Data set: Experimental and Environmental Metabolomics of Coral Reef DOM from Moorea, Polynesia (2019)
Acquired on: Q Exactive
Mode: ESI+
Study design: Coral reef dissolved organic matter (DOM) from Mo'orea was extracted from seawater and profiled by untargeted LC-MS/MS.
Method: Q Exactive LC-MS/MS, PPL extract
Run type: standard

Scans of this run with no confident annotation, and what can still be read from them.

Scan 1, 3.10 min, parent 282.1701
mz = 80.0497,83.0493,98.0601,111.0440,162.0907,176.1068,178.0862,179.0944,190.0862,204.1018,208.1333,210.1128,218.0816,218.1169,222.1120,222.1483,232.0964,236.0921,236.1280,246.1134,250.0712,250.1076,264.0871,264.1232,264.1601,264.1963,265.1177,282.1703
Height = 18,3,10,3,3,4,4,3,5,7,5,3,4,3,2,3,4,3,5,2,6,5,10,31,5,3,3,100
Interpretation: C15H24NO4+; most likely C15H23NO4 as [M+H]+. No structure assigned.

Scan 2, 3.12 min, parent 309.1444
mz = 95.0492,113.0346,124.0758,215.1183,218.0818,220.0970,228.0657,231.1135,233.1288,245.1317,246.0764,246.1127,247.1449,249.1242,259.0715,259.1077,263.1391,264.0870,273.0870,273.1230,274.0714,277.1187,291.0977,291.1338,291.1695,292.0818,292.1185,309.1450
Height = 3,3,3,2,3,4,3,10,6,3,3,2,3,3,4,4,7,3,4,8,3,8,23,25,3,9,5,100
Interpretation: Best ion formula, uncertain: C15H21N2O5+. Confidence 0.89.
Assigned peaks: 309.1450: C15H21N2O5+ precursor; 292.1185: C15H18NO5+ (loss of NH3); 291.1338: C15H19N2O4+ (loss of H2O); 277.1187: C14H17N2O4+ (loss of CH4O); 273.1230: C15H17N2O3+ (loss of 2 H2O); 264.0870: C13H14NO5+ (loss of C2H7N); 263.1391: C14H19N2O3+ (loss of CH2O2); 259.1077: C14H15N2O3+ (loss of CH6O2); 249.1242: C13H17N2O3+ (loss of C2H4O2); 247.1449: C14H19N2O2+ (loss of CH2O3); 246.1127: C14H16NO3+ (loss of CH5NO2); 246.0764: C13H12NO4+ (loss of C2H9NO); 233.1288: C13H17N2O2+ (loss of C2H4O3); 231.1135: C13H15N2O2+ (loss of C2H6O3); 228.0657: C13H10NO3+ (loss of C2H11NO2); 220.0970: C12H14NO3+ (loss of C3H7NO2); 218.0818: C12H12NO3+ (loss of C3H9NO2); 215.1183: C13H15N2O+ (loss of C2H6O4); 124.0758: C7H10NO+; 113.0346: C4H5N2O2+; 95.0492: C6H7O+

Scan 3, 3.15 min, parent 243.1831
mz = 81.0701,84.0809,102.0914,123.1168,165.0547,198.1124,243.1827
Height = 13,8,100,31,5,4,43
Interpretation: Small ions: 123.1168 C9H15+, 102.0914 C5H12NO+, 84.0809 C5H10N+, 81.0701 C6H9+.

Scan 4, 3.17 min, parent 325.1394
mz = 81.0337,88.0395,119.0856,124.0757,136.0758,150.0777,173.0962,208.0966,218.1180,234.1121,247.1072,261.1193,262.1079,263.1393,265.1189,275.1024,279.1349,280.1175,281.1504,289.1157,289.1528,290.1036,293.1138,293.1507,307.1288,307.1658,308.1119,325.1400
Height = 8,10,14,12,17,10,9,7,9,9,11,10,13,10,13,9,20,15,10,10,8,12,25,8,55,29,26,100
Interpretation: C15H21N2O6+; most likely C15H20N2O6 as [M+H]+. No structure assigned. Confidence 0.83.
Assigned peaks: 325.1400: C15H21N2O6+ precursor; 307.1288: C15H19N2O5+ (loss of H2O); 293.1138: C14H17N2O5+ (loss of CH4O); 281.1504: C14H21N2O4+ (loss of CO2); 280.1175: C14H18NO5+ (loss of CH3NO); 279.1349: C14H19N2O4+ (loss of CH2O2); 275.1024: C14H15N2O4+ (loss of CH6O2); 265.1189: C13H17N2O4+ (loss of C2H4O2); 263.1393: C14H19N2O3+ (loss of CH2O3); 262.1079: C14H16NO4+ (loss of CH5NO2); 247.1072: C13H15N2O3+ (loss of C2H6O3); 234.1121: C13H16NO3+ (loss of C2H5NO3); 218.1180: C13H16NO2+; 208.0966: C11H14NO3+; 173.0962: C12H13O+; 136.0758: C8H10NO+; 124.0757: C7H10NO+; 119.0856: C9H11+; 88.0395: C3H6NO2+; 81.0337: C5H5O+

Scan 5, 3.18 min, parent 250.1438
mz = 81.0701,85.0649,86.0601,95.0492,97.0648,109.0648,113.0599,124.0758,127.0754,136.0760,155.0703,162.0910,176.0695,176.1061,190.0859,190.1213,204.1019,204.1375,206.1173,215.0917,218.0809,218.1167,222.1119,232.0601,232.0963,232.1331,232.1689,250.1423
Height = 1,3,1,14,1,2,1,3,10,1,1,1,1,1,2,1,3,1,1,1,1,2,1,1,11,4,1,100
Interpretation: Neutral losses: H2O to 232.1331, C2H4 to 222.1119, CH4O to 218.1167, C2H6O to 204.1019. Small ions: 162.0910 C10H12NO+, 155.0703 C8H11O3+, 136.0760 C8H10NO+, 127.0754 C7H11O2+, 124.0758 C7H10NO+, 113.0599 C6H9O2+, 109.0648 C7H9O+, 97.0648 C6H9O+, 95.0492 C6H7O+, 86.0601 C4H8NO+, 85.0649 C5H9O+, 81.0701 C6H9+.

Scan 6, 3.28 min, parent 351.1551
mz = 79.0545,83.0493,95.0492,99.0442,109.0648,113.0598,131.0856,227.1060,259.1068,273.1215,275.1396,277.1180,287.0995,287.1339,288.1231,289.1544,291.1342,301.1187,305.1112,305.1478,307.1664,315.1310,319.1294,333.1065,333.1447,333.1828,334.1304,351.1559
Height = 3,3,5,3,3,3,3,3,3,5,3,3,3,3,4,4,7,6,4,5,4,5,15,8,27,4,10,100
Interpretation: Best ion formula, uncertain: C17H23N2O6+. Confidence 0.85.
Assigned peaks: 351.1559: C17H23N2O6+ precursor; 333.1447: C17H21N2O5+ (loss of H2O); 319.1294: C16H19N2O5+ (loss of CH4O); 301.1187: C16H17N2O4+ (loss of CH6O2); 291.1342: C15H19N2O4+ (loss of C2H4O2); 289.1544: C16H21N2O3+ (loss of CH2O3); 288.1231: C16H18NO4+ (loss of CH5NO2); 277.1180: C14H17N2O4+ (loss of C3H6O2); 275.1396: C15H19N2O3+ (loss of C2H4O3); 273.1215: C12H19NO6+•; 227.1060: C15H15O2+; 131.0856: C10H11+; 113.0598: C6H9O2+; 109.0648: C7H9O+; 99.0442: C5H7O2+; 95.0492: C6H7O+; 83.0493: C5H7O+; 79.0545: C6H7+

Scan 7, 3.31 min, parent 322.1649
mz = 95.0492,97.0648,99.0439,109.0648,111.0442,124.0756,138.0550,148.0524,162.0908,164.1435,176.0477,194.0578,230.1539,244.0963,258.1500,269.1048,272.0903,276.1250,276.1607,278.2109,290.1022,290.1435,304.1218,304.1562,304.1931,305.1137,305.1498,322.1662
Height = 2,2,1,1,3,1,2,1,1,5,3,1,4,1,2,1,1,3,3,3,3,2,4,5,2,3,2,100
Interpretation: Best ion formula, uncertain: C17H24NO5+.

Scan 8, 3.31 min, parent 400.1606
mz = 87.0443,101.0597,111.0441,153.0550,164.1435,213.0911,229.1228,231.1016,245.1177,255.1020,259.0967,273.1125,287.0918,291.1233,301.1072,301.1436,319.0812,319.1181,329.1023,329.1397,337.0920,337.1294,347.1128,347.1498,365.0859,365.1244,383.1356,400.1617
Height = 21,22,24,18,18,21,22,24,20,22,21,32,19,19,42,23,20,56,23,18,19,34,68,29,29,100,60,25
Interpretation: C18H26NO9+; most likely C18H22O9 as [M+NH4]+. No structure assigned. Confidence 0.96.
Assigned peaks: 400.1617: C18H26NO9+ precursor; 347.1128: C18H19O7+ (loss of 2 H2O + NH3); 337.0920: C16H17O8+ (loss of C2H9NO); 329.1023: C18H17O6+ (loss of H9NO3); 319.1181: C17H19O6+ (loss of CH7NO3); 319.0812: C16H15O7+ (loss of C2H11NO2); 301.1072: C17H17O5+ (loss of CH9NO4); 291.1233: C16H19O5+; 287.0918: C16H15O5+; 273.1125: C16H17O4+; 259.0967: C15H15O4+; 255.1020: C16H15O3+; 245.1177: C15H17O3+; 231.1016: C14H15O3+; 229.1228: C15H17O2+; 213.0911: C14H13O2+; 164.1435: C11H18N+; 153.0550: C8H9O3+; 111.0441: C6H7O2+; 101.0597: C5H9O2+; 87.0443: C4H7O2+

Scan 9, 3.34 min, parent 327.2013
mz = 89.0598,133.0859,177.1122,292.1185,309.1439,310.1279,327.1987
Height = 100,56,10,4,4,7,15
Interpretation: Tentatively heptaethylene glycol, OCCOCCOCCOCCOCCOCCOCCO or a related isomer (C14H30O8, [M+H]+). Confidence 0.69.
Candidates for C14H30O8 [M+H]+, with the chance of each: heptaethylene glycol, OCCOCCOCCOCCOCCOCCOCCO: 14%; none of these: 86%
Assigned peaks: 327.1987: C14H31O8+ precursor; 177.1122: C8H17O4+; 133.0859: C6H13O3+; 89.0598: C4H9O2+

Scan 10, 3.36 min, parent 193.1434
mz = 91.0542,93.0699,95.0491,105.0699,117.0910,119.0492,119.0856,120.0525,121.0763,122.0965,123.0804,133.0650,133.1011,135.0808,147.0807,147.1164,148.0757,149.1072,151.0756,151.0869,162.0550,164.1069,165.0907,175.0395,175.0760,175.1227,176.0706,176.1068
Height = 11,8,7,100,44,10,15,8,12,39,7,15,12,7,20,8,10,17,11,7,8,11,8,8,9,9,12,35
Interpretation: Small ions: 149.1072 C9H13N2+, 122.0965 C8H12N+, 121.0763 C7H9N2+, 117.0910 C6H13O2+.

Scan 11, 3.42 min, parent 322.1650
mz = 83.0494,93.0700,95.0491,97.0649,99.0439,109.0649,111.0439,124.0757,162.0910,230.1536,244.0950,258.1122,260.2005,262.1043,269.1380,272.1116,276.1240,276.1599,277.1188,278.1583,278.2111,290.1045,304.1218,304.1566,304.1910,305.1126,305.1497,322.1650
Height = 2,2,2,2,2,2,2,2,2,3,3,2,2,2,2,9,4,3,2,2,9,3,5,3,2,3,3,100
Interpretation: Best ion formula, uncertain: C17H24NO5+.

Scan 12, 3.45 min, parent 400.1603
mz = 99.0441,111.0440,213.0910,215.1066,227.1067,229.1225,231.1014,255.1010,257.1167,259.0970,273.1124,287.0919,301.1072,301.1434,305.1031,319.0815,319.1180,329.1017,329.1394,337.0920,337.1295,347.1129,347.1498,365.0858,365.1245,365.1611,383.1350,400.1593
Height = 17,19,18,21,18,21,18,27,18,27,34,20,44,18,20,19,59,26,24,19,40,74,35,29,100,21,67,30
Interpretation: C18H26NO9+; most likely C18H22O9 as [M+NH4]+. No structure assigned. Confidence 0.95.
Assigned peaks: 400.1593: C18H26NO9+ precursor; 347.1129: C18H19O7+ (loss of 2 H2O + NH3); 337.0920: C16H17O8+ (loss of C2H9NO); 329.1017: C18H17O6+ (loss of H9NO3); 319.1180: C17H19O6+ (loss of CH7NO3); 319.0815: C16H15O7+ (loss of C2H11NO2); 301.1072: C17H17O5+ (loss of CH9NO4); 287.0919: C16H15O5+; 273.1124: C16H17O4+; 259.0970: C15H15O4+; 257.1167: C16H17O3+; 255.1010: C16H15O3+; 231.1014: C14H15O3+; 229.1225: C15H17O2+; 227.1067: C15H15O2+; 215.1066: C14H15O2+; 213.0910: C14H13O2+; 111.0440: C6H7O2+; 99.0441: C5H7O2+

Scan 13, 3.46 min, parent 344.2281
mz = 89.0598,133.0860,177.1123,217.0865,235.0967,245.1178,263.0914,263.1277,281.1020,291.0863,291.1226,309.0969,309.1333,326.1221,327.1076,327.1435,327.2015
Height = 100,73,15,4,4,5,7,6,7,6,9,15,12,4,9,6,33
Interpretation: [M+NH4]+ of C14H30O8; probably heptaethylene glycol, OCCOCCOCCOCCOCCOCCOCCO or a near isomer. Confidence 0.90.
Candidates for C14H30O8 [M+NH4]+, with the chance of each: heptaethylene glycol, OCCOCCOCCOCCOCCOCCOCCO: 15%; none of these: 85%
Assigned peaks: 327.2015: C14H31O8+ (loss of NH3); 177.1123: C8H17O4+; 133.0860: C6H13O3+; 89.0598: C4H9O2+

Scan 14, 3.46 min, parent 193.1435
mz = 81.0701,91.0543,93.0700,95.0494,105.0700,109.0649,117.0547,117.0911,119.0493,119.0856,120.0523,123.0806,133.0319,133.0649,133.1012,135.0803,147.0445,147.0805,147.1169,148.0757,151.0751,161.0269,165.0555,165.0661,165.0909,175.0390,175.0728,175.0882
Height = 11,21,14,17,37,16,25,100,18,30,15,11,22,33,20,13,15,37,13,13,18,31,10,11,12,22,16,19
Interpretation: C9H21O4+; most likely C9H20O4 as [M+H]+. No structure assigned.

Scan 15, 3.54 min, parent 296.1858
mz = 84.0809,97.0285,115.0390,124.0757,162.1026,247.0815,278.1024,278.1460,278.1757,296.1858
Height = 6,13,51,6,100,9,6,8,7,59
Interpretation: Best ion formula, uncertain: C16H26NO4+. A better scan would help confirm this.
